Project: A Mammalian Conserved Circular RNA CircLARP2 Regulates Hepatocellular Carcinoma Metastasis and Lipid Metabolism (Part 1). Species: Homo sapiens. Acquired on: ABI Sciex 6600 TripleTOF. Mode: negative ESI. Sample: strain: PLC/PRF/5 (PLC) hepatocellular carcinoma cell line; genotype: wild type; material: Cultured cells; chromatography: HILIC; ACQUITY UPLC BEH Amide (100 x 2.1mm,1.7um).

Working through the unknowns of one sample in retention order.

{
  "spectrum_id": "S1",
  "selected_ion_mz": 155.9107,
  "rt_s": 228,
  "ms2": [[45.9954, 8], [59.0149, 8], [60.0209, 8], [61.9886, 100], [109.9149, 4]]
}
Likely inorganic or metal-containing ion. This scan alone may not settle the call. The spectrum may be mixed.

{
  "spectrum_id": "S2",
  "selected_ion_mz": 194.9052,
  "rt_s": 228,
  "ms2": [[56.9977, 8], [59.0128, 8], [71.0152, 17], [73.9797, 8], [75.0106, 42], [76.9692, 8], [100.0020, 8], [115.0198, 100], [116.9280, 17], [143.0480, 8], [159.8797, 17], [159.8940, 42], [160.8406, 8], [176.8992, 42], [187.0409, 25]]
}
Likely inorganic or metal-containing ion. This scan alone may not settle the call. The spectrum may be mixed.

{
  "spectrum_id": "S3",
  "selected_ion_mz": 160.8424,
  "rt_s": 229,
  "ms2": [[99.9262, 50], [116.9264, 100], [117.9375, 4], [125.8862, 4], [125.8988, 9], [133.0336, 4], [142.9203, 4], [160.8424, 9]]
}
Likely inorganic or metal-containing ion. This scan alone may not settle the call.

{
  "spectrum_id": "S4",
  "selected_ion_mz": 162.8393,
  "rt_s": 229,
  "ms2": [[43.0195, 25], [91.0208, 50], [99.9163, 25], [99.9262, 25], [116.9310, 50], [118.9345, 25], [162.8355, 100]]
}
Likely inorganic or metal-containing ion.

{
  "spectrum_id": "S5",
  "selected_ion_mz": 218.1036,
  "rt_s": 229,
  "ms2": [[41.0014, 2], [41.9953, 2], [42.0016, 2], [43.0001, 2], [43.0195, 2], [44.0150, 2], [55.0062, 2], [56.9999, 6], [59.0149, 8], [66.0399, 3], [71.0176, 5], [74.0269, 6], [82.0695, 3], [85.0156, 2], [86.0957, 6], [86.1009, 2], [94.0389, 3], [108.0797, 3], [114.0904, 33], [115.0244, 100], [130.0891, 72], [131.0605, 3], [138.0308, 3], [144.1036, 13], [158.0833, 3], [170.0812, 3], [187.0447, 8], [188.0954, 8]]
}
Likely formula C9H17NO5 ([M-H]-, ion C9H16NO5-). Some main peaks are unassigned, so the spectrum may be mixed.

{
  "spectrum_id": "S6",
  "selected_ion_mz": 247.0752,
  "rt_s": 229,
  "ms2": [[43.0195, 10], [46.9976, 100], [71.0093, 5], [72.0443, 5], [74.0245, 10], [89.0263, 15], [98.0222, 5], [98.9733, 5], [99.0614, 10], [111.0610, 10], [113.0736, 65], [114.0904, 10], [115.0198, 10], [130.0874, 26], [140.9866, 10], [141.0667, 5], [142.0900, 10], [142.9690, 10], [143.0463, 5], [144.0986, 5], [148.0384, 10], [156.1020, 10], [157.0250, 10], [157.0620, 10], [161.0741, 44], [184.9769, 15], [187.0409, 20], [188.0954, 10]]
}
Neutral losses: C3H2O3 to 161.0741. By mass alone: 74.0245 C2H4NO2-, 72.0443 C3H6NO-, 43.0195 C2H3O-. Formula: undetermined. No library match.

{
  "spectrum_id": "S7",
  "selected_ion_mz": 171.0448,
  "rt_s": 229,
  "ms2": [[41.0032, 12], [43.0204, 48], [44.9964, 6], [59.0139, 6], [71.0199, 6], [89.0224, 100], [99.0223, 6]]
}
Formula: undetermined. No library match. The spectrum may be mixed.

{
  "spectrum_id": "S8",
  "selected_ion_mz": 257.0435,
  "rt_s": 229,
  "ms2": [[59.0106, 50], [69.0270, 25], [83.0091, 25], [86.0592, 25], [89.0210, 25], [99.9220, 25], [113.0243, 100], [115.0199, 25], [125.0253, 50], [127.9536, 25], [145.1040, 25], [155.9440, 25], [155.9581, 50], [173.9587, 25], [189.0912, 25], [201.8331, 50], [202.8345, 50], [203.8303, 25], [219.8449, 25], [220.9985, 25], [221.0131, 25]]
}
By mass alone: 125.0253 C6H5O3-, 113.0243 C5H5O3-. Formula: undetermined. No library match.

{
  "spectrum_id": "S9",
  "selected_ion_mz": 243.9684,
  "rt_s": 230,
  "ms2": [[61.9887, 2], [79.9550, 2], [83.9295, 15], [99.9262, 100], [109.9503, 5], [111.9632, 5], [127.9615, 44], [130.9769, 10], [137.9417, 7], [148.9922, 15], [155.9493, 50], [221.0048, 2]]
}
Likely inorganic or metal-containing ion.

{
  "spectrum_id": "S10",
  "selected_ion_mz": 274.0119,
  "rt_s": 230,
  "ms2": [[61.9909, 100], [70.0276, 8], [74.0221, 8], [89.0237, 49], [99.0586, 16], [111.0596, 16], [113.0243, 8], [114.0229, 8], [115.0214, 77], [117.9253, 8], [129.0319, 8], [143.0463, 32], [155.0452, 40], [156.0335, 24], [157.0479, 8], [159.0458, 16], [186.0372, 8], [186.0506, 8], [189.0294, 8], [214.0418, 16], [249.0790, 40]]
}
By mass alone: 113.0243 C5H5O3-, 89.0237 C3H5O3-. Formula: undetermined. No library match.

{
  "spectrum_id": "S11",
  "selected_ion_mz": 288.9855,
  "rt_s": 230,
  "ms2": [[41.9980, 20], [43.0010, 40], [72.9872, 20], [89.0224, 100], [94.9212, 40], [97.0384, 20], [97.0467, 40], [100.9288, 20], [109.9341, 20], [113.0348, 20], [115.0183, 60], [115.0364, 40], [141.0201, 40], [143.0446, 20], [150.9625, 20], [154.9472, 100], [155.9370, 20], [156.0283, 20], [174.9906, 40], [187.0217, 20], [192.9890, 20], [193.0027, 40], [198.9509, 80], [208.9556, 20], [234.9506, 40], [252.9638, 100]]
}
Likely inorganic or metal-containing ion. This scan alone may not settle the call.

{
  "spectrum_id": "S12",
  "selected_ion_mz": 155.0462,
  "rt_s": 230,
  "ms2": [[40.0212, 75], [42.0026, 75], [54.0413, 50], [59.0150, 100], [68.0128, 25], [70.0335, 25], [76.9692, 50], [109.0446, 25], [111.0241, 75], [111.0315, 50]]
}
Tentative composition C6H7N2O3-. This scan alone may not settle the call. Some main peaks are unassigned, so the spectrum may be mixed.

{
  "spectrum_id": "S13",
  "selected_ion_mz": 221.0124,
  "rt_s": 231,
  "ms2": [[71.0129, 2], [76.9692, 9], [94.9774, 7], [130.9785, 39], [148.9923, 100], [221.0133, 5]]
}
Likely metal adduct ion.

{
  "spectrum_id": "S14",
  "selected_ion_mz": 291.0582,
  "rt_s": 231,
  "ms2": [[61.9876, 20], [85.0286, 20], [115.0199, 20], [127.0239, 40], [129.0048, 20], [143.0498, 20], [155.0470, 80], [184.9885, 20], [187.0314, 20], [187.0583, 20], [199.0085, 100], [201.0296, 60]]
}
Neutral losses: C6H10O5 to 129.0048. Tentative formulas, best first: C8H11N4O8-, score 0.21. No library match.

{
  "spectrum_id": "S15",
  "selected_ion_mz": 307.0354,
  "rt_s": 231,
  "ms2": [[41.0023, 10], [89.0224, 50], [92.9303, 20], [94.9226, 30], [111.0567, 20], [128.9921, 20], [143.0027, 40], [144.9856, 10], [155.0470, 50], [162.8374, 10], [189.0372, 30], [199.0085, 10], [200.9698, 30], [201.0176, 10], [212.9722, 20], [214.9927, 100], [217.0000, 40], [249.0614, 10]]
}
By mass alone: 111.0567 C5H7N2O-, 41.0023 C2HO-. Formula: undetermined. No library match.

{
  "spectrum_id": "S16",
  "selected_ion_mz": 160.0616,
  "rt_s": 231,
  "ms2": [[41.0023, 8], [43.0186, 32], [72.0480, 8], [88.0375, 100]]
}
The ion is C6H10NO4-. This scan alone may not settle the call. Some main peaks are unassigned, so the spectrum may be mixed.

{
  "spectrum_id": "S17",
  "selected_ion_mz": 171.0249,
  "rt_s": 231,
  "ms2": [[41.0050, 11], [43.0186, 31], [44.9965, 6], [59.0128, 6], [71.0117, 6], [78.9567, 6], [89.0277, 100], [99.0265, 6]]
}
By mass alone: 59.0128 C2H3O2-, 43.0186 C2H3O-. Formula: undetermined. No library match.

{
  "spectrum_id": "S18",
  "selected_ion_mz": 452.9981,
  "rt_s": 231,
  "ms2": [[61.9865, 4], [74.0269, 8], [99.0503, 4], [111.0567, 12, "C5H7N2O-"], [111.0641, 4], [143.0498, 21, "C10H7O-"], [155.0453, 100, "C6H7N2O3-"], [189.0314, 87], [211.0123, 8], [216.9627, 12], [216.9751, 17], [218.9584, 4], [218.9771, 8], [262.9498, 12], [262.9635, 12], [281.0580, 4], [371.0298, 8], [401.0365, 4], [401.0590, 8], [417.0181, 8], [417.0295, 4]]
}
Likely Sitaxsentan, Cc1cc2c(cc1CC(=O)c1sccc1S(=O)(=O)Nc1onc(C)c1Cl)OCO2 (C18H15ClN2O6S2, [M-H]-).
Ranked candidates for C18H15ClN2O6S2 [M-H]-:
Sitaxsentan, Cc1cc2c(cc1CC(=O)c1sccc1S(=O)(=O)Nc1onc(C)c1Cl)OCO2: 71%
none of these: 29%

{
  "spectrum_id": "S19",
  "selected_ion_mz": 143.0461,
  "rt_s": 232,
  "ms2": [[74.0246, 100, "C2H4NO2- (loss of C3H3NO)"], [74.0307, 100]]
}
Tentative composition C5H7N2O3-. Possibly formed in the source.
